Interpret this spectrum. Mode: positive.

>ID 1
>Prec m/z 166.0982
'124.086' '49' [C6H10N3+]
'125.083' '13'
'142.972' '8'
'150.074' '5'
'166.097' '100' [precursor]
Interpretation: C8H12N3O+; most likely C8H11N3O as [M+H]+. No structure assigned. Estimated probability 0.86. Elutes at 8.4 min.
Possible structures for C8H11N3O [M+H]+ (probability): 11% N-(4,6-dimethylpyrimidin-2-yl)acetamide, CC(=O)Nc1nc(C)cc(C)n1; 89% none of these

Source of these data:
Species: Homo sapiens
Instrument: maXis impact HD
Study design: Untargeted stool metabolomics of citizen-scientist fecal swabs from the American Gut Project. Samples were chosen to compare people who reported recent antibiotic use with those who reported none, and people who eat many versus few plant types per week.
Material: stool (fecal swab)
Extract: 90% ethanol-water
Method: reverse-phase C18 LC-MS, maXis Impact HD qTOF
Data set: American Gut Phase 1 - Metabolomics
